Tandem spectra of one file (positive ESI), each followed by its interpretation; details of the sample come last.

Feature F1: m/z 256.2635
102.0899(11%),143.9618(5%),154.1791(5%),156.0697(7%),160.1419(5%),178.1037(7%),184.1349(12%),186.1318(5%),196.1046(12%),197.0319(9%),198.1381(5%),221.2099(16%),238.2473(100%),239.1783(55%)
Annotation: Tentative composition C16H34NO+. Retention time: 21.0 min.

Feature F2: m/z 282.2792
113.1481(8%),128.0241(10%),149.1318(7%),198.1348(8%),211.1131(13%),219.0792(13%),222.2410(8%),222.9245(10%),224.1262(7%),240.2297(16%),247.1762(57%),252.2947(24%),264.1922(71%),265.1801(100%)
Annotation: Tentative composition C18H36NO+. Retention time: 20.8 min.

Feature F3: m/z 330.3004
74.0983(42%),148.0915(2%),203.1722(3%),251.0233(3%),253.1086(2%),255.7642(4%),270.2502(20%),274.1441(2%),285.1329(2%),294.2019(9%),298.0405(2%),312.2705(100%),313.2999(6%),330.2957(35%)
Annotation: Tentative composition C19H40NO3+. Some main peaks are unassigned, so the spectrum may be mixed. Retention time: 20.9 min.

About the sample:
Source: Homo sapiens
Acquired on: LTQ Orbitrap Velos
Sample: extract: MPLEx chloroform/methanol, organic phase (lipids); strain: Calu-3; time: 12 h; method: lipidomics LC-MS/MS, positive mode, C18 column, LTQ Orbitrap Velos; material: cultured lung cells, lipid extract; treatment: mock infection
Study: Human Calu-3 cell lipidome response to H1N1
Tags: omics, lipidomics, H7N9
